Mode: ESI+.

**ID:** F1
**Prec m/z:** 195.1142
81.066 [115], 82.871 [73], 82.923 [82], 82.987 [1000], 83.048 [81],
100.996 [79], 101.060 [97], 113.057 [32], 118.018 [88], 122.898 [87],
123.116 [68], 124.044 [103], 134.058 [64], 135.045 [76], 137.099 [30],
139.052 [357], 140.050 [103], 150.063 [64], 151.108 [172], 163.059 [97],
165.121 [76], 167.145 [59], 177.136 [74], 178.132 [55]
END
Ion formula probably C8H20O3P+. The call may need more than this one scan. Much of the strong signal is not assigned to this ion. Elutes at 4.5 min.

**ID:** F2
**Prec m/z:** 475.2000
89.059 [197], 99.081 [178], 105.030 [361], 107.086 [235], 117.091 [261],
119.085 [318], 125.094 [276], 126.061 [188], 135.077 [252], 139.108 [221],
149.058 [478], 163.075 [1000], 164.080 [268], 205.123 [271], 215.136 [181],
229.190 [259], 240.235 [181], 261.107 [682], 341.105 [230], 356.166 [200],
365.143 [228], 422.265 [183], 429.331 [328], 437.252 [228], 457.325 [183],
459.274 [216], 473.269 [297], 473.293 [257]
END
Fragments with one fitting formula: 119.085 C9H11+, 117.091 C6H13O2+, 89.059 C4H9O2+. Commonly read as 89.059 (polyethylene glycol unit), though other structures fit. No formula scored well. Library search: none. Elutes at 5.2 min.

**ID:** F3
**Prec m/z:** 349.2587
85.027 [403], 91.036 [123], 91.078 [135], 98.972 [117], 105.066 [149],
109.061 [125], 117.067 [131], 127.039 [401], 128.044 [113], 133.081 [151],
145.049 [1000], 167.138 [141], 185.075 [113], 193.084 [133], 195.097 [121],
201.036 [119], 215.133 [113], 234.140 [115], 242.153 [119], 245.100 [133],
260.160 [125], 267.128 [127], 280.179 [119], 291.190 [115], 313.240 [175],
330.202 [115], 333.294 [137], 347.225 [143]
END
Ion formula probably C18H37O6+. Much of the strong signal is not assigned to this ion. Elutes at 5.3 min.

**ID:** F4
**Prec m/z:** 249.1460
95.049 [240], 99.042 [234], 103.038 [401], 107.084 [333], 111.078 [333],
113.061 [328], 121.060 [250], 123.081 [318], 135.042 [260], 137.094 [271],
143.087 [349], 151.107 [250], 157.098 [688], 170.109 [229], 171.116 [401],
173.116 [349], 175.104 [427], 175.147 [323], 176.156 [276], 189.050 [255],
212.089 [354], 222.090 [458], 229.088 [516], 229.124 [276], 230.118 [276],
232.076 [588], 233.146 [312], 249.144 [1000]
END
Ion formula probably C13H22NaO3+. Another ion of the same compound would help confirm this. Elutes at 4.5 min.

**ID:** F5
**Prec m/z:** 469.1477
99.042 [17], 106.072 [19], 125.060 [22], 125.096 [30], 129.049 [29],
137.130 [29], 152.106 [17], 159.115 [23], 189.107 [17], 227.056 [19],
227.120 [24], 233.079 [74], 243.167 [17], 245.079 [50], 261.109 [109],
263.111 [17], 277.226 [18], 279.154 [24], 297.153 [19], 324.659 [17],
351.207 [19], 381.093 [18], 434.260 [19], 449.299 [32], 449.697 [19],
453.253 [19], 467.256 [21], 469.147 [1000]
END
Ion formula probably C23H26NaO9+. Elutes at 4.7 min.

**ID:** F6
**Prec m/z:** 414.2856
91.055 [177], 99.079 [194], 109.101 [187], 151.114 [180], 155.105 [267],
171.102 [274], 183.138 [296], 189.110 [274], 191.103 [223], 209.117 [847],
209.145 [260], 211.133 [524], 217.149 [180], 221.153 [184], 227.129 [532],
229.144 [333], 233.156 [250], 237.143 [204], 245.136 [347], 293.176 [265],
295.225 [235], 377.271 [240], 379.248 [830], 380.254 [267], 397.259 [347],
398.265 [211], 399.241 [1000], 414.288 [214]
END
Mass differences fit H2O + NH3 to 379.248. Fragments with one fitting formula: 171.102 C9H15O3+, 109.101 C8H13+. No formula scored well. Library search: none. Elutes at 4.8 min.

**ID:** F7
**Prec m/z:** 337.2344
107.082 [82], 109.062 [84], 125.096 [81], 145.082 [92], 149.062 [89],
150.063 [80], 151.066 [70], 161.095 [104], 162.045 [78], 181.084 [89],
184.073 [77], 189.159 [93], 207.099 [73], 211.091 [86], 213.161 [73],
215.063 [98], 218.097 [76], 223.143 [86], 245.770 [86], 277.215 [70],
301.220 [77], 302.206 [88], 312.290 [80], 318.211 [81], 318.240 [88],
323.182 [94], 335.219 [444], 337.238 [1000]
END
Fragments with one fitting formula: 125.096 C8H13O+. No formula scored well. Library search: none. Elutes at 5.3 min.

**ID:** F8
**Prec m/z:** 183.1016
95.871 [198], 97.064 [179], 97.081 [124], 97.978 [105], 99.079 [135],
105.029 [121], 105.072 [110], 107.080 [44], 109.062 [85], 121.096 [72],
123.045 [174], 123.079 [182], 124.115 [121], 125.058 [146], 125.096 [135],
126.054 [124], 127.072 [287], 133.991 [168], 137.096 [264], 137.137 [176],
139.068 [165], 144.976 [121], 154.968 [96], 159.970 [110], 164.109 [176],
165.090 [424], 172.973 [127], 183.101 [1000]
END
Ion C10H15O3+, likely [M+H]+ of C10H14O3; structure open. Elutes at 4.8 min.

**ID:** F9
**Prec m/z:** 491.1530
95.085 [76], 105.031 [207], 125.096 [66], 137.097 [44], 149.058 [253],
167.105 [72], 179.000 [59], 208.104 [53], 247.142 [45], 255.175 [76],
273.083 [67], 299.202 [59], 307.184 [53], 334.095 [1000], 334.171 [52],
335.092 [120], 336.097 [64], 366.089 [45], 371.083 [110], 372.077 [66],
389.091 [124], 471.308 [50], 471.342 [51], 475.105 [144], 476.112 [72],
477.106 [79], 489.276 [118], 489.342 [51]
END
Fragments with one fitting formula: 125.096 C8H13O+, 95.085 C7H11+. No formula scored well. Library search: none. Elutes at 5.6 min.

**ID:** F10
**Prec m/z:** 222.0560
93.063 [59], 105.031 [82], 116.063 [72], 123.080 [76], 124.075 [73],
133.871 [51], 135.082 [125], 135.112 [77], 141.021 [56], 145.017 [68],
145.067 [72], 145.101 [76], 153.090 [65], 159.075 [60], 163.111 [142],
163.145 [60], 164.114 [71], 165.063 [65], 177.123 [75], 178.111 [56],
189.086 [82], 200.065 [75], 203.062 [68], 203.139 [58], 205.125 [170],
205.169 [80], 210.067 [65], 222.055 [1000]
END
Ion formula probably C9H13NNaO2S+. Another ion of the same compound would help confirm this. Elutes at 3.8 min.

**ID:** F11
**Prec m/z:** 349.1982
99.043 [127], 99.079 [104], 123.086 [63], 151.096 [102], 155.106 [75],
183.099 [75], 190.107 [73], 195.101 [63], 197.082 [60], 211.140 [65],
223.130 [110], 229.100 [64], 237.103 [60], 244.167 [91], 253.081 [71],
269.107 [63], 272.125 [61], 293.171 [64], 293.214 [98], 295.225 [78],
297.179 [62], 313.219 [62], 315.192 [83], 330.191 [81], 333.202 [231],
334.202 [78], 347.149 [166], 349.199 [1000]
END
Ion formula probably C18H30NaO5+. Another ion of the same compound would help confirm this. Elutes at 4.1 min.

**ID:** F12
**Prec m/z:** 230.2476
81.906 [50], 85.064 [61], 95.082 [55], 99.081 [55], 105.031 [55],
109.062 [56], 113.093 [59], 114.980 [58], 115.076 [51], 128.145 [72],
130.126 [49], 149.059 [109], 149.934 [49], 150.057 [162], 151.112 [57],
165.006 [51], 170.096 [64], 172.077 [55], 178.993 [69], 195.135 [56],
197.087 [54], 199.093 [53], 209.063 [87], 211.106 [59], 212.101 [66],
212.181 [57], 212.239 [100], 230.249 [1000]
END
No formula scored well. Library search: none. Elutes at 5.1 min.

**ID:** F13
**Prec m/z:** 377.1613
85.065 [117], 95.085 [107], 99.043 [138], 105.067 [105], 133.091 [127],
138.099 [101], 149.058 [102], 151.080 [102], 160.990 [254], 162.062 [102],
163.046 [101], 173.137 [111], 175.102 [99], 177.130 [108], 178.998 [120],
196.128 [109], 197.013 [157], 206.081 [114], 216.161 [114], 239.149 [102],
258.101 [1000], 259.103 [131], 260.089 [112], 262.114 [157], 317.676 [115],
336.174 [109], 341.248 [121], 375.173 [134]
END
Fragments with one fitting formula: 95.085 C7H11+, 85.065 C5H9O+. No formula scored well. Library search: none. Elutes at 4.2 min.

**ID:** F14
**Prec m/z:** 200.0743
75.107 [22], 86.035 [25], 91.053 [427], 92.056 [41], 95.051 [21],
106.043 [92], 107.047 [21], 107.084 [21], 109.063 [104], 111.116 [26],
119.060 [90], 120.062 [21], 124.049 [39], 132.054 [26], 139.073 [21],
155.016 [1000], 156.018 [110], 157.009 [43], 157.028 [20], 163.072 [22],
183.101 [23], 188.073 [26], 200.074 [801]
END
The ion is C9H14NO2S+. Likely class: Benzene and substituted derivatives. A better scan would help confirm this. Confidence 0.98. Elutes at 3.9 min.
Peaks:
  91.053 C7H7+ (loss of C2H7NO2S)
  155.016 C7H7O2S+ (loss of C2H7N)
  200.074 precursor

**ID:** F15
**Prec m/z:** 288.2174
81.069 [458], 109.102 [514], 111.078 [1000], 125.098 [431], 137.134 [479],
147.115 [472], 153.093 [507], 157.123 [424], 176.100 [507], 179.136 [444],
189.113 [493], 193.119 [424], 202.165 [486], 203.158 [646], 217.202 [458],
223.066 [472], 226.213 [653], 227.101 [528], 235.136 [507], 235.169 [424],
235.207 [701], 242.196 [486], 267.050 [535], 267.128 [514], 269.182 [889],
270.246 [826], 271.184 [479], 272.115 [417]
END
Ion formula probably C15H30NO4+. Much of the strong signal is not assigned to this ion. Elutes at 4.6 min.

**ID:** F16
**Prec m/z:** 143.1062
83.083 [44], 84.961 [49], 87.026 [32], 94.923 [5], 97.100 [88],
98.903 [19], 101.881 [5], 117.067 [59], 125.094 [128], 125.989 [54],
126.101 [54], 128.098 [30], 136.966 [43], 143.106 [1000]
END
The ion is C8H15O2+. A better scan would help confirm this. Elutes at 4.5 min.

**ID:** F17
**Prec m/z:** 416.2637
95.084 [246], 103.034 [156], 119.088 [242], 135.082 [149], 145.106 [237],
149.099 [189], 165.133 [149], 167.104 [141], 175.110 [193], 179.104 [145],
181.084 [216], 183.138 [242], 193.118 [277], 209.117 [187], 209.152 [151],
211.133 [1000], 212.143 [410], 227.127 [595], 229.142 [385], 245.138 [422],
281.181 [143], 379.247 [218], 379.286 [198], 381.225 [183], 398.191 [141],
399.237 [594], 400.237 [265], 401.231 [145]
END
Mass differences fit H2O + NH3 to 381.225. Fragments with one fitting formula: 95.084 C7H11+. No formula scored well. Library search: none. Elutes at 4.7 min.

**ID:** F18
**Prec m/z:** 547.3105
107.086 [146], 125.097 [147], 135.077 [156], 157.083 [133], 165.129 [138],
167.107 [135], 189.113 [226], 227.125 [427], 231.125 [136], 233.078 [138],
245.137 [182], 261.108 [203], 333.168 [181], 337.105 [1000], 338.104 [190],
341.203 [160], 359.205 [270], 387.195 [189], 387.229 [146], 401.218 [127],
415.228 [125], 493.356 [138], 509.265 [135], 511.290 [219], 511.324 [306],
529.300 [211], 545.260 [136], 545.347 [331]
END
Fragments with one fitting formula: 167.107 C10H15O2+, 107.086 C8H11+. No formula scored well. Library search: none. Elutes at 4.9 min.

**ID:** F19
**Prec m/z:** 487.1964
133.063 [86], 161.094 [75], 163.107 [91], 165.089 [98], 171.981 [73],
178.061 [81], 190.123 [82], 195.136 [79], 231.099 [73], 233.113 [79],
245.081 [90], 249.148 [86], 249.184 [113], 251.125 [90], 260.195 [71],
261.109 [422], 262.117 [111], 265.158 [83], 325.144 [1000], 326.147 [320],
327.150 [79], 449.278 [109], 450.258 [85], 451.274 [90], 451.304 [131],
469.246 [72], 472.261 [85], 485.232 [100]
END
Mass differences fit C6H10O5 to 325.144. Fragments with one fitting formula: 163.107 C6H15N2O3+. No formula scored well. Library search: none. Elutes at 4.1 min.

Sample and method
Organism or sample type: Homo sapiens
Mass spectrometer: maXis
Preparation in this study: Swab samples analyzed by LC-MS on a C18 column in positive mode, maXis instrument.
Sample metadata: method: C18 column, positive mode, maXis; material: skin swab, eye
Dataset: Surferbiome London
